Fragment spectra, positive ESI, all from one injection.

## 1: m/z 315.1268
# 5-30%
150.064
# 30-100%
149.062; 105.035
Likely Diethylene glycol dibenzoate, O=C(OCCOCCOC(=O)c1ccccc1)c1ccccc1 or a close isomer (C18H18O5, [M+H]+). Confidence 0.89. Observed at 585 s.
Peak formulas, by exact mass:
  105.035 C7H5O+
  149.062 C9H9O2+
Ranked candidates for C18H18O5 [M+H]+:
  45% Diethylene glycol dibenzoate, O=C(OCCOCCOC(=O)c1ccccc1)c1ccccc1
  55% something else

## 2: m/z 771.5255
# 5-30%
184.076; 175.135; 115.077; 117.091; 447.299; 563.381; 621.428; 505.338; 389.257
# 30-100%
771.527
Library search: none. No formula scored well. Small ions: 115.077 C6H11O2+. Observed at 585 s.

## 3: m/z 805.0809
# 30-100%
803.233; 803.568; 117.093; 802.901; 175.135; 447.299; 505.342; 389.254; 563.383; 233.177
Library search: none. No formula scored well. Observed at 589 s.

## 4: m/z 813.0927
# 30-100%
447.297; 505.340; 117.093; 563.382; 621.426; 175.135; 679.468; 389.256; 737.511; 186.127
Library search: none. No formula scored well. Observed at 590 s.

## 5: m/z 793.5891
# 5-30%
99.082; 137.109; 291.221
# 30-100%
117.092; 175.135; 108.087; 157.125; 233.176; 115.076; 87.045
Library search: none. No formula scored well. Small ions: 137.109 C8H13N2+, 87.045 C4H7O2+. Observed at 590 s.

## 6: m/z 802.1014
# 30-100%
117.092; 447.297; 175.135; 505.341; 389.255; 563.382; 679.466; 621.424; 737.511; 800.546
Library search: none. No formula scored well. Observed at 594 s.

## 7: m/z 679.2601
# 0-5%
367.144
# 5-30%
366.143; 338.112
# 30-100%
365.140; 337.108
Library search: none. Ranked ion formulas (unconfirmed): C33H43O15+ (96% of fragment height). Observed at 595 s.

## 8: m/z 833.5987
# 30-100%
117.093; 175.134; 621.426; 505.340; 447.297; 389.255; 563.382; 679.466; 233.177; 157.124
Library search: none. No formula scored well. Observed at 601 s.

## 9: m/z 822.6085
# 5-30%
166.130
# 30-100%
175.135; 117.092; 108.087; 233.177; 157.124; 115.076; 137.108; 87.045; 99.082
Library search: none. No formula scored well. Small ions: 137.108 C8H13N2+, 99.082 C6H11O+, 87.045 C4H7O2+. Observed at 605 s.

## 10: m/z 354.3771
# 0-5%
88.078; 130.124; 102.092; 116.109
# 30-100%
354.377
Best ion formula, uncertain: C23H48NO+. Confidence 0.68. Observed at 605 s.
Peak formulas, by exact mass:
  88.078 C4H10NO+
  102.092 C5H12NO+
  130.124 C7H16NO+
  354.377 C23H48NO+ (precursor)

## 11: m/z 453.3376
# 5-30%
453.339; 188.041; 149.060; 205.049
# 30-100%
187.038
Best ion formula, uncertain: C28H46NaO3+. Observed at 608 s.

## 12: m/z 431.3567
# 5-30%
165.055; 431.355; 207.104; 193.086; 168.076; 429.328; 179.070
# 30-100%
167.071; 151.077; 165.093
Best ion formula, uncertain: C28H47O3+. A better scan would help confirm this. Confidence 0.66. Observed at 608 s.
Peak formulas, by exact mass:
  151.077 C9H11O2+
  165.055 C9H9O3+
  165.093 C10H13O2+
  167.071 C9H11O3+
  179.070 C10H11O3+
  193.086 C11H13O3+
  207.104 C12H15O3+
  431.355 C28H47O3+ (precursor)
Ranked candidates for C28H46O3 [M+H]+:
  7% CC1=C(C)C2=C(CCC(C)(CCCC(C)CCCC(C)CCCC(C)C)O2)C(=O)C1=O
  4% CC(=CCC1=C(O)C(C)=C(C)C(=O)C1=O)CCCC(C)CCCC(C)CCCC(C)C
  3% Cc1c(O)cc2c(c1C)OC(C)(CCCC(C)CCCC(C)CCCC(C)C)CC2=O
  86% something else

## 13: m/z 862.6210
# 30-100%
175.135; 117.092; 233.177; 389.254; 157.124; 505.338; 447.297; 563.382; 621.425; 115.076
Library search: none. No formula scored well. Observed at 615 s.

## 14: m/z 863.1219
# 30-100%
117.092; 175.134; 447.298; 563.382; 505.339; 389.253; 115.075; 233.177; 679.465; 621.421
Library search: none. No formula scored well. Observed at 616 s.

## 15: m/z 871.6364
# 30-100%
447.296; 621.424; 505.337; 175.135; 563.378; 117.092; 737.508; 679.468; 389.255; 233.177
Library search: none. No formula scored well. Observed at 618 s.

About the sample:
Organism: Homo sapiens
Acquired on: maXis
Preparation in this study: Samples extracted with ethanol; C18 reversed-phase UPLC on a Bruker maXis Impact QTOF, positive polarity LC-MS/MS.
Method: C18 RP-UPLC maXis Impact positive mode
Clinical group: healthy late preterm infant
Material: feces
